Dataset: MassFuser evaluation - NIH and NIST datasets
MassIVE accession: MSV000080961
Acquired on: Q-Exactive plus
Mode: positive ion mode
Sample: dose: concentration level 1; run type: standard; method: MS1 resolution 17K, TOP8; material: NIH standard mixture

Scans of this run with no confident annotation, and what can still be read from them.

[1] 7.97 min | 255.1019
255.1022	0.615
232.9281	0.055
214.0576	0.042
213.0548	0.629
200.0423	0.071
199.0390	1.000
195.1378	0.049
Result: Precursor loses C3H6 to 213.0548, C4H8 to 199.0390. Assigned ions: 213.0548 C13H9O3+, 199.0390 C12H7O3+. [M+H]+ of C16H14O3; probably 3-(alpha,alpha-dimethylallyl)psoralen, C=CC(C)(C)c1cc2cc3ccoc3cc2oc1=O or a near isomer. Class: Coumarins and derivatives.
Candidates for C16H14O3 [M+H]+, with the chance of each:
3-(alpha,alpha-dimethylallyl)psoralen, C=CC(C)(C)c1cc2cc3ccoc3cc2oc1=O (37%)
not listed (63%)

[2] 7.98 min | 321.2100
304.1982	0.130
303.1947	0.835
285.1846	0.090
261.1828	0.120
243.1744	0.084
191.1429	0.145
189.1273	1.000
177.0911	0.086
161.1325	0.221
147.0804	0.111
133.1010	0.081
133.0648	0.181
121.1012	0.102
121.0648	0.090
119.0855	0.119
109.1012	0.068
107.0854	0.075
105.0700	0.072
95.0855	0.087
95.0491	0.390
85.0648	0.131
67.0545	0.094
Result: Fragments with one fitting formula: 161.1325 C12H17+, 121.1012 C9H13+, 119.0855 C9H11+.

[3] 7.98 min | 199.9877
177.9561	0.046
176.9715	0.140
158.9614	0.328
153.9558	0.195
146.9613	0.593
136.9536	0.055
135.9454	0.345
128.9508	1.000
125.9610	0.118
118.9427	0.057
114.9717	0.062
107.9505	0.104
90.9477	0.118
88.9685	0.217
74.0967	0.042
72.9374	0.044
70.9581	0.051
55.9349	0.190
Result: Likely inorganic or metal-containing ion.

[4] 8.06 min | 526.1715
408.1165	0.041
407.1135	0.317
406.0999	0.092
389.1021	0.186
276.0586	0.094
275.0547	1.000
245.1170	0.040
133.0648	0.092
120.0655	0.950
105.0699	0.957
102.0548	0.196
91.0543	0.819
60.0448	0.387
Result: Fragments with one fitting formula: 120.0655 C4H10NO3+, 105.0699 C8H9+, 91.0543 C7H7+. Often a marker: 91.0543 (benzyl or tropylium); isomers are possible.

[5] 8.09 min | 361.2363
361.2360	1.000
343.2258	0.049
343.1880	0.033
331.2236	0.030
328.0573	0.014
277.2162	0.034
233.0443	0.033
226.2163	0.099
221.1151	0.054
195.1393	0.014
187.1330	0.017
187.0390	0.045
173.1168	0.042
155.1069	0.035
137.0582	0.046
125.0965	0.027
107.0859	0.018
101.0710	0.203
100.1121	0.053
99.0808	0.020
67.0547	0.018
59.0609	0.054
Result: Precursor loses H2O to 343.2258. Best ion formula, uncertain: C20H34NaO4+. This scan alone may not settle the call.

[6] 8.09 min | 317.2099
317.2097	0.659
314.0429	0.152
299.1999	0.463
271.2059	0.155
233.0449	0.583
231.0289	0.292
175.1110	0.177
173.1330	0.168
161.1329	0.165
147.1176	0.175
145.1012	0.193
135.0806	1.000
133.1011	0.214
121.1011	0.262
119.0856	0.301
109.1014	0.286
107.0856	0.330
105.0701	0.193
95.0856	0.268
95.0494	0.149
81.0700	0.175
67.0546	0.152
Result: Precursor loses H2O to 299.1999. Assigned ions: 299.1999 C20H27O2+, 135.0806 C9H11O+. Ion C20H29O3+, likely [M+H]+ of C20H28O3; structure open.
Candidates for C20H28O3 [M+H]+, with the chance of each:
hydroxyretinoate, CC(C=CC1=C(C)C(O)CCC1(C)C)=CC=CC(C)=CC(=O)O (20%)
CC1=CCCC2C1(C)CCC(C(=O)O)C2(C)CCc1ccoc1 (11%)
Hardwickic acid, CC1CCC2(C)C(C(=O)O)=CCCC2C1(C)CCc1ccoc1 (8%)
CC1=CC(=O)OC1CC1(C)C(C)CCC2(C)C(C=O)=CCCC21 (5%)
CC1CCC2(C)C(C=O)=CCCC2C1(C)CCC1=COC(=O)C1 (4%)
not listed (52%)

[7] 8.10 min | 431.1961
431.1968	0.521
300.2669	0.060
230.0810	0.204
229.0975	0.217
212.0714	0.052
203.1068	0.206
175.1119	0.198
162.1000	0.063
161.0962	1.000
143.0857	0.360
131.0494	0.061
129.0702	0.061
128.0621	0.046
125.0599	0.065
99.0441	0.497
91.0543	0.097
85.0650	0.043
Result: Fragments with one fitting formula: 143.0857 C11H11+, 125.0599 C7H9O2+, 91.0543 C7H7+. Tentative formulas, best first: C26H27N2O4+ (91% of fragment height). The first would be C26H26N2O4 as [M+H]+.

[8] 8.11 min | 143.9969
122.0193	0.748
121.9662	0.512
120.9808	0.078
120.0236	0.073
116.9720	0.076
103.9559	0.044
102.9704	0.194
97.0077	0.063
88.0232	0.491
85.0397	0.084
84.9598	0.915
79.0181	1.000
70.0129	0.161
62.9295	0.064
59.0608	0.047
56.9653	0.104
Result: Fragments with one fitting formula: 79.0181 C5H3O+.

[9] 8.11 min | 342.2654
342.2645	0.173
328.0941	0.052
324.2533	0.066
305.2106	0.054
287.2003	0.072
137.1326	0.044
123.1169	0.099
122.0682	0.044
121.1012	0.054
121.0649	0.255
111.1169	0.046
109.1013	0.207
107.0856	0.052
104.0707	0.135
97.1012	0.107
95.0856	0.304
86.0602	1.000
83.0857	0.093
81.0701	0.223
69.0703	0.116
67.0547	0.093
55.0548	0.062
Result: Fragment formulas: 121.0649 C8H9O+, 109.1013 C8H13+, 104.0707 C4H10NO2+, 95.0856 C7H11+, 86.0602 C4H8NO+, 81.0701 C6H9+. Best ion formula, uncertain: C19H36NO4+.

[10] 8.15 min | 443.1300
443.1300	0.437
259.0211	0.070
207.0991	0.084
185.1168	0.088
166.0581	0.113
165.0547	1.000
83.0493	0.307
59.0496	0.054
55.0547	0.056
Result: Fragments with one fitting formula: 83.0493 C5H7O+, 59.0496 C3H7O+, 55.0547 C4H7+.

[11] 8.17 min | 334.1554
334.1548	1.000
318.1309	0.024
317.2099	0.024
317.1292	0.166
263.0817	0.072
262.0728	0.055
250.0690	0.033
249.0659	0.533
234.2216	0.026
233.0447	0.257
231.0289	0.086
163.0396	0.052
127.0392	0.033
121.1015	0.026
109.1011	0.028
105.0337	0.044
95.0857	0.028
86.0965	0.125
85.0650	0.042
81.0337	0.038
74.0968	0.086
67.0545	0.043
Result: Precursor loses NH3 to 317.1292. Main product ions: 317.1292 C20H17N2O2+, 249.0659 C15H9N2O2+, 86.0965 C5H12N+, 74.0968 C4H12N+. Ion C20H20N3O2+, likely [M+H]+ of C20H19N3O2; structure open.
Candidates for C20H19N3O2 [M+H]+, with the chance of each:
CC(C)CC1NC(=O)c2ccccc2-n2c1nc1ccccc1c2=O (14%)
CCCCC1NC(=O)c2ccccc2-n2c1nc1ccccc1c2=O (4%)
CCCC1COC2(N1)c1ccccc1-n1c2nc2ccccc2c1=O (3%)
CCC(C)C1NC(=O)c2ccccc2-n2c1nc1ccccc1c2=O (in silico) (3%)
not listed (76%)

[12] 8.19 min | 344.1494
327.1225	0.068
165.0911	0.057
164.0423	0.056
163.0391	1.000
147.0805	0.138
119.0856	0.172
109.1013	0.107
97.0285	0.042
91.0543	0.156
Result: Assigned ions: 163.0391 C9H7O3+, 119.0856 C9H11+. [M+NH4]+ of C19H18O5; best candidate, uncertain: CC(=CCOc1ccc2ccc(=O)oc2c1)CC1C=C(C)C(=O)O1. Class: Coumarins and derivatives.
Candidates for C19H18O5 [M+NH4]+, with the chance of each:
CC(=CCOc1ccc2ccc(=O)oc2c1)CC1C=C(C)C(=O)O1 (57%)
Geiparvarin, CC(=CCOc1ccc2ccc(=O)oc2c1)C1=CC(=O)C(C)(C)O1 (16%)
CC(=CCOc1ccc2ccc(=O)oc2c1)C(=O)C#CC(C)(C)O (5%)
not listed (22%)

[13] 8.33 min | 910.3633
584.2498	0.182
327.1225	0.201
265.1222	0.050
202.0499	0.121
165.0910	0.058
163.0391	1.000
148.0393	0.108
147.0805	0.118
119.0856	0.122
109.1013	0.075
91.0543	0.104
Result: Fragments with one fitting formula: 119.0856 C9H11+, 109.1013 C8H13+, 91.0543 C7H7+.

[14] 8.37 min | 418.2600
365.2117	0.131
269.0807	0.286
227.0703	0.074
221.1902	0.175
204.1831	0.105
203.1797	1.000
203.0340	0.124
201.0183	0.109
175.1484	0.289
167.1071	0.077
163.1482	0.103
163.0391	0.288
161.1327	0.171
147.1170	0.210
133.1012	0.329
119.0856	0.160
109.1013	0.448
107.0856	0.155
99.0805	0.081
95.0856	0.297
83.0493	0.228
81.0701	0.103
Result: [M+NH4]+ of C24H32O5; a weak lead is CC1(O)CCC2C(C)(C)C(O)CCC2(C)C1COc1ccc2ccc(=O)oc2c1 or something close to it.

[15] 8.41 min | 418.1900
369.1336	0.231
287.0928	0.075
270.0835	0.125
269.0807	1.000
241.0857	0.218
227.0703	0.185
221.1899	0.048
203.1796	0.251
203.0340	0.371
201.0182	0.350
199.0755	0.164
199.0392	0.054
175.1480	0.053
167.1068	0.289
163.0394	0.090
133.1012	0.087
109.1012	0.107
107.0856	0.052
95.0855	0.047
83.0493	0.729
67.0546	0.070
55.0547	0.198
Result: Fragments with one fitting formula: 109.1012 C8H13+, 83.0493 C5H7O+, 55.0547 C4H7+.
